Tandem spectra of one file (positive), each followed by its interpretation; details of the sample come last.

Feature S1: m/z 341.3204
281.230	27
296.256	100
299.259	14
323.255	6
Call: Candidate ion formulas, none certain: C25H41+, score 0.32. tR 14.7 min.

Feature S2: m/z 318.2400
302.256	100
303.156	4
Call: Composition C18H33NNaO2+; not identified further. This ion alone may not settle the call. Much of the strong signal is not assigned to this ion. tR 14.7 min.

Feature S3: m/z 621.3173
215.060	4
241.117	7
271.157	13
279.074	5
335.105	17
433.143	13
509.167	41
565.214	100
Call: Composition C33H51O7P2+; not identified further. This scan alone may not settle the call. Much of the strong signal is not assigned to this ion. tR 14.8 min.

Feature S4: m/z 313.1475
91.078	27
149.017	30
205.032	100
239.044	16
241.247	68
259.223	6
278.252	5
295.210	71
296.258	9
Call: Composition C19H21O4+; not identified further. This scan alone may not settle the call. Much of the strong signal is not assigned to this ion. tR 14.8 min.

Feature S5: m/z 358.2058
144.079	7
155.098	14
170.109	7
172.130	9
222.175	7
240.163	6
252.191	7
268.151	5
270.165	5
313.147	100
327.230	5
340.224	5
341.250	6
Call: Precursor loses C2H7N to 313.147. Ion formula probably C21H28NO4+. This scan alone may not settle the call. tR 14.9 min.

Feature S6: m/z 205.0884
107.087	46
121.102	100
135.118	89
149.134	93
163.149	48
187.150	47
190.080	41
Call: Composition C12H13O3+; not identified further. This scan alone may not settle the call. tR 14.9 min.

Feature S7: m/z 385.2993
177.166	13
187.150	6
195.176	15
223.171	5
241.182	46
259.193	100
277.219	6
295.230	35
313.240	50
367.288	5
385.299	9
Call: Fragment formulas: 313.240 C18H33O4+, 259.193 C14H27O4+. Ion formula probably C22H41O5+. tR 15.0 min.
Chance of each structure for C22H40O5 [M+H]+: O=C1CCCCCCCCCCCCC(=O)OCCCCOCCCCO1 (in silico) (0.13); other (0.87)

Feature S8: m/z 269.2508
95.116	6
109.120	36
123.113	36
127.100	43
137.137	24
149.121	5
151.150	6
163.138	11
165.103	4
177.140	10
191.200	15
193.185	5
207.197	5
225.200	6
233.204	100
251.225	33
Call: Ion formula probably C17H33O2+. This scan alone may not settle the call. Much of the strong signal is not assigned to this ion. tR 15.0 min.

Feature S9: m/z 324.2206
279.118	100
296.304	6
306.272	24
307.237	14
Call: Ion formula probably C18H30NO4+. This scan alone may not settle the call. Much of the strong signal is not assigned to this ion. tR 15.4 min.

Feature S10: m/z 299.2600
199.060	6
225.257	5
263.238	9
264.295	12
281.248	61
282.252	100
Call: Precursor loses H2O to 281.248. Fragment formulas: 281.248 C18H33O2+, 263.238 C18H31O+, 225.257 C16H33+. Ion C18H35O3+, likely [M+H]+ of C18H34O3; structure open. Much of the strong signal is not assigned to this ion. tR 15.4 min.

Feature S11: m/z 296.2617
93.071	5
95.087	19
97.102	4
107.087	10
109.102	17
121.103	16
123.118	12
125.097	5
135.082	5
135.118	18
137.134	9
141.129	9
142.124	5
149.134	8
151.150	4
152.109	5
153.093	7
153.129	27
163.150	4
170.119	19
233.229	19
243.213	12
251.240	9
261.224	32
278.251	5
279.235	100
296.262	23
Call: Precursor loses NH3 to 279.235, H2O + NH3 to 261.224. Ion C18H34NO2+, likely [M+H]+ of C18H33NO2; structure open. tR 15.5 min.

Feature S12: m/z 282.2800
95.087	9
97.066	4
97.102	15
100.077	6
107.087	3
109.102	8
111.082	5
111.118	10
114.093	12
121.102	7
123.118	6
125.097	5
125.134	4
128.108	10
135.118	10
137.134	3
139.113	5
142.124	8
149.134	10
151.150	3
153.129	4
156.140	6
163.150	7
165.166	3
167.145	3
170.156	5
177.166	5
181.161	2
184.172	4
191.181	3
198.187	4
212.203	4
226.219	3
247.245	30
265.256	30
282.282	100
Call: Precursor loses NH3 to 265.256, H2O + NH3 to 247.245, C4H8 to 226.219. Fragment formulas: 265.256 C18H33O+, 247.245 C18H31+, 114.093 C6H12NO+, 97.102 C7H13+. Tentatively the lipid FA 18:1 amide (C18H35NO, [M+H]+). tR 15.6 min.

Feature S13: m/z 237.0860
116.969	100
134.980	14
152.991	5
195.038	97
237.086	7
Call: Likely calcium adduct ion: CaC8H21O3S+. tR 15.7 min.

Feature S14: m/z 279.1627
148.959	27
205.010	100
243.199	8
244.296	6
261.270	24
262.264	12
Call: Ion formula probably C16H23O4+. This scan alone may not settle the call. Much of the strong signal is not assigned to this ion. tR 15.8 min.

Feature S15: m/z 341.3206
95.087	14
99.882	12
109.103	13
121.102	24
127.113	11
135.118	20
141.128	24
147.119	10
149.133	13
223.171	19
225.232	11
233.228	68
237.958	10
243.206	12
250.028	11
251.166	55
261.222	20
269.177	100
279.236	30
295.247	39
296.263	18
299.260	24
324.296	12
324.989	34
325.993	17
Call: Precursor loses NH3 to 324.296, C2H7N to 296.263. Ion formula probably C20H41N2O2+. This scan alone may not settle the call. tR 15.8 min.

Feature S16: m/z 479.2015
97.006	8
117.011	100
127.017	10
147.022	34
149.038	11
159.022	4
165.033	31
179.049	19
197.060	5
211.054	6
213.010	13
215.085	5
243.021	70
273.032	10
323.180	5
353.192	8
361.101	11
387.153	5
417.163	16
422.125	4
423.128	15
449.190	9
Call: Ion formula probably C21H37O8P2+. tR 15.8 min.

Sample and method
Source: Mus musculus
MS platform: LTQ Orbitrap Velos
Preparation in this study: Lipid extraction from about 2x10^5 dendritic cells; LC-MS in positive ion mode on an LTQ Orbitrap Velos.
Sample metadata: material: dendritic cells; time: 12 h; treatment: West Nile virus wild type (WNV-NY); method: lipidomics, positive mode, LTQ Orbitrap Velos
Dataset: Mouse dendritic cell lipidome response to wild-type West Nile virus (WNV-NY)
